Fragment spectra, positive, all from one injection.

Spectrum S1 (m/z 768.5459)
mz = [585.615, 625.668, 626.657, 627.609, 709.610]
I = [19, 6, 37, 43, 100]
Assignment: Best ion formula, uncertain: C41H80NNaO8P+. This scan alone may not settle the call. Some main peaks are unassigned, so the spectrum may be mixed. Eluted at 19.7 min.

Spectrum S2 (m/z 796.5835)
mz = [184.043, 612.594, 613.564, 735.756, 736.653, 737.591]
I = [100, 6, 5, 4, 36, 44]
annotation = ["", "C38H78NO4+", "", "", "", ""]
Assignment: Best ion formula, uncertain: C45H83NO8P+. Class: Glycerophospholipids. Estimated probability 0.72. Eluted at 19.8 min.

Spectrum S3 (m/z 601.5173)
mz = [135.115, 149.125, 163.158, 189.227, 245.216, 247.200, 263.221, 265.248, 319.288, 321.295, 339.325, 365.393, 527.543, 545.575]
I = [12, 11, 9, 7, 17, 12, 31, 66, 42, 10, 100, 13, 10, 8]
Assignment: Best ion formula, uncertain: C39H69O4+. Eluted at 20.0 min.

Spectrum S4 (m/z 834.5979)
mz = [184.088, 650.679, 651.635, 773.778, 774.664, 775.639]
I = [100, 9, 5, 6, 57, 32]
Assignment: C48H85NO8P+; most likely C48H84NO8P as [M+H]+. No structure assigned. Class: Glycerophospholipids. This scan alone may not settle the call. Estimated probability 0.93. Eluted at 20.0 min.

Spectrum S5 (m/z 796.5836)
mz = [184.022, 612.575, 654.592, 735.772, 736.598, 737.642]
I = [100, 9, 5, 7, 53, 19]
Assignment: Best ion formula, uncertain: C45H83NO8P+. This scan alone may not settle the call. Eluted at 20.2 min.

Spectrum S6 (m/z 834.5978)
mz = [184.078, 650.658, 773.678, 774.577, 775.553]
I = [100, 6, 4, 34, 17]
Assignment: Best ion formula, uncertain: C48H85NO8P+. Some main peaks are unassigned, so the spectrum may be mixed. Eluted at 20.4 min.

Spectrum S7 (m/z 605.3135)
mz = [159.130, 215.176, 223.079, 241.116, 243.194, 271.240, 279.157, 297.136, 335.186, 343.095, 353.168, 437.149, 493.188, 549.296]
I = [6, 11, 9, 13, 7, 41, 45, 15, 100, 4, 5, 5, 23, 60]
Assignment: Ion formula C33H51O6P2+; adduct and structure open. This scan alone may not settle the call. Eluted at 20.5 min.

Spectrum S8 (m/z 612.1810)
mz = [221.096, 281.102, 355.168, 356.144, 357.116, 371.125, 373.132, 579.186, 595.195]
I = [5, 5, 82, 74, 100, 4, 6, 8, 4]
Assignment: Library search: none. Ranked ion formulas (unconfirmed): C29H30N3O12+ (score 0.12, explains 88%). Eluted at 20.6 min.

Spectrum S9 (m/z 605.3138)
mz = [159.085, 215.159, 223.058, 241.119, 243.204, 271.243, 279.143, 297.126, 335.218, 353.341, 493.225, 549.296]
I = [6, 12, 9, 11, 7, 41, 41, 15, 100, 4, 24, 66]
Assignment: Ion formula C33H51O6P2+; adduct and structure open. This scan alone may not settle the call. Some main peaks are unassigned, so the spectrum may be mixed. Eluted at 20.6 min.

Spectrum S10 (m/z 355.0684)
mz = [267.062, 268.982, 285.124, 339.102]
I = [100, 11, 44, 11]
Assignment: Likely siloxane background ion. This scan alone may not settle the call. Estimated probability 0.93. Eluted at 20.7 min.

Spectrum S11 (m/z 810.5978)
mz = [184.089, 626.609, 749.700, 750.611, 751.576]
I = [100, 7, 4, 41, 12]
annotation = ["", "C39H80NO4+", "", "", ""]
Assignment: C46H85NO8P+; most likely C46H84NO8P as [M+H]+. No structure assigned. This scan alone may not settle the call. Estimated probability 0.72. Eluted at 21.0 min.

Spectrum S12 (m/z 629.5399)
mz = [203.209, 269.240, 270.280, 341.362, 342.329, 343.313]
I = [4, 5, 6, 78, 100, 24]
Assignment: Best ion formula, uncertain: C41H71O4+. What was isolated is the M+2 isotope of that ion. Eluted at 21.3 min.

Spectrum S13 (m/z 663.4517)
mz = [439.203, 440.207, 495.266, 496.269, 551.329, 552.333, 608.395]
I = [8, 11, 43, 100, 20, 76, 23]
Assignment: Likely Tris(2,4-di-tert-butylphenyl)phosphate, CC(C)(C)c1ccc(OP(=O)(Oc2ccc(C(C)(C)C)cc2C(C)(C)C)Oc2ccc(C(C)(C)C)cc2C(C)(C)C)c(C(C)(C)C)c1 (C42H63O4P, [M+H]+). Eluted at 21.4 min.

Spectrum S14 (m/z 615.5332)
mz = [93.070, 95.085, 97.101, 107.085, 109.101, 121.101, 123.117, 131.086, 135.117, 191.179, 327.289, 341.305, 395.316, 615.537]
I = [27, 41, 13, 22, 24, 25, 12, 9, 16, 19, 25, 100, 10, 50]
annotation = ["C7H9+", "C7H11+", "C7H13+", "C8H11+", "C8H13+", "C9H13+", "C9H15+", "C10H11+", "C10H15+", "C14H23+", "C20H39O3+", "C21H41O3+", "C24H43O4+", "C40H71O4+ (precursor)"]
Assignment: Best ion formula, uncertain: C40H71O4+. Class: Glycerolipids. Estimated probability 0.87. Eluted at 21.6 min.

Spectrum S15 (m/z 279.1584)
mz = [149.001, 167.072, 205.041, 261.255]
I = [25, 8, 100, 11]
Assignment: Ion formula C16H23O4+; adduct and structure open. This scan alone may not settle the call. Some main peaks are unassigned, so the spectrum may be mixed. Eluted at 21.7 min.

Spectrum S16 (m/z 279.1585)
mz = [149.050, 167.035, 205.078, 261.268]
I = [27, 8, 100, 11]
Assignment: Ion formula C16H23O4+; adduct and structure open. This scan alone may not settle the call. Some main peaks are unassigned, so the spectrum may be mixed. Eluted at 21.8 min.

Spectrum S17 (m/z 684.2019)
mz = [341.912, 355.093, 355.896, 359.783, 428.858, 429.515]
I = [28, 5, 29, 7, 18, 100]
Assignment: Likely siloxane background ion. This scan alone may not settle the call. Estimated probability 0.93. Eluted at 21.8 min.

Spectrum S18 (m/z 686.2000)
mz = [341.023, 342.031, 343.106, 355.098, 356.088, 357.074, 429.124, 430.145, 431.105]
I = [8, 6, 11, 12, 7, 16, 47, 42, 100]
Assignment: Likely siloxane background ion. This scan alone may not settle the call. Estimated probability 0.93. Eluted at 21.8 min.

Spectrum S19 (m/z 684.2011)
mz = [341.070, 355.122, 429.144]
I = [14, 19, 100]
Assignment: Likely siloxane background ion. This scan alone may not settle the call. Estimated probability 0.93. Eluted at 22.0 min.

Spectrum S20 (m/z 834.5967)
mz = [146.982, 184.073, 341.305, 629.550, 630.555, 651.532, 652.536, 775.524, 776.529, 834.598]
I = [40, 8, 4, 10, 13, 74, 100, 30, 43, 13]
annotation = ["C2H5NaO4P+", "", "C21H41O3+", "", "", "", "", "C43H77NaO8P+ (loss of C3H9N)", "", "C46H86NNaO8P+ (precursor)"]
Assignment: Best ion formula, uncertain: C46H86NNaO8P+. Class: Glycerophospholipids. Estimated probability 0.59. Eluted at 22.0 min.

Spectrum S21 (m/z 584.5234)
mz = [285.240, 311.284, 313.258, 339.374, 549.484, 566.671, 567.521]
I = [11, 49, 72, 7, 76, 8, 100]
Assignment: Ion formula C35H70NO5+; adduct and structure open. Eluted at 22.3 min.

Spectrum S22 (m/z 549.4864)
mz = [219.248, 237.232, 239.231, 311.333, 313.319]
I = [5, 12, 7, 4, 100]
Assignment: Best ion formula, uncertain: C35H65O4+. This scan alone may not settle the call. Some main peaks are unassigned, so the spectrum may be mixed. Eluted at 22.4 min.

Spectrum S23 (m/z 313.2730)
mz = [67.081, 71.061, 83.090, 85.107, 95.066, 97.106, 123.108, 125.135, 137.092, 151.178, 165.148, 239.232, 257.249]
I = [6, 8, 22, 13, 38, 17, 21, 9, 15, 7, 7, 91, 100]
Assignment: Best ion formula, uncertain: C19H37O3+. This scan alone may not settle the call. Some main peaks are unassigned, so the spectrum may be mixed. Eluted at 22.5 min.

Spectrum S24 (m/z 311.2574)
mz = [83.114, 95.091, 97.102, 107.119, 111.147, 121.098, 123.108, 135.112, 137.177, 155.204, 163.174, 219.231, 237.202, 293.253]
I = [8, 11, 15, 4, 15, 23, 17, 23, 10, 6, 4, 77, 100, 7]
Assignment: Ion formula C19H35O3+; adduct and structure open. This scan alone may not settle the call. Some main peaks are unassigned, so the spectrum may be mixed. Eluted at 22.5 min.

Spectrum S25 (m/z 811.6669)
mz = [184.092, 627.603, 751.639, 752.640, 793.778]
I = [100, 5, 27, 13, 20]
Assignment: Best ion formula, uncertain: C47H92N2O6P+. This scan alone may not settle the call. Some main peaks are unassigned, so the spectrum may be mixed. Eluted at 22.5 min.

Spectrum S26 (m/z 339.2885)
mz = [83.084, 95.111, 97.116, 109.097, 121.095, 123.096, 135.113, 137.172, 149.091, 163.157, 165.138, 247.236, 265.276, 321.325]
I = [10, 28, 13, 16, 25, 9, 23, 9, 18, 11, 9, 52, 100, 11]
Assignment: Ion formula C21H39O3+; adduct and structure open. This scan alone may not settle the call. Some main peaks are unassigned, so the spectrum may be mixed. Eluted at 22.6 min.

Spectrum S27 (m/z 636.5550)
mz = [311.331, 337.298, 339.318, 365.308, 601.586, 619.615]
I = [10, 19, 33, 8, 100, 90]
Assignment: Likely inorganic or metal-containing ion. Estimated probability 0.80. Eluted at 22.6 min.

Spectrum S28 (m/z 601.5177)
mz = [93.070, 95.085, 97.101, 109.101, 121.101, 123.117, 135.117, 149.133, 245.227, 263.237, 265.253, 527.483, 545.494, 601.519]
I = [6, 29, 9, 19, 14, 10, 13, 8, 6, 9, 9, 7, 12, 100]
annotation = ["C7H9+", "C7H11+", "C7H13+", "C8H13+", "C9H13+", "C9H15+", "C10H15+", "C11H17+", "C18H29+", "C18H31O+", "C18H33O+", "C36H63O2+ (loss of C3H6O2)", "C36H65O3+ (loss of C3H4O)", "C39H69O4+ (precursor)"]
Assignment: Best ion formula, uncertain: C39H69O4+. Estimated probability 0.85. Eluted at 22.6 min.

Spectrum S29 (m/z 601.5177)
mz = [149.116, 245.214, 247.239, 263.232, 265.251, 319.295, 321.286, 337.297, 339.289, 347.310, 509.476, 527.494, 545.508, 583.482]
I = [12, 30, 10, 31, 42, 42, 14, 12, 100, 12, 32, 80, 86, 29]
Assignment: Best ion formula, uncertain: C39H69O4+. Some main peaks are unassigned, so the spectrum may be mixed. Eluted at 22.6 min.

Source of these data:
Organism: Homo sapiens
Acquired on: LTQ Orbitrap Velos
Time: 72 h
Material: hepatocarcinoma cell line cells
Method: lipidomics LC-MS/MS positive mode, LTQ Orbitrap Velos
Extract: chloroform/methanol lipid phase (MPLEx)
Treatment: mock infection (no virus)
Title: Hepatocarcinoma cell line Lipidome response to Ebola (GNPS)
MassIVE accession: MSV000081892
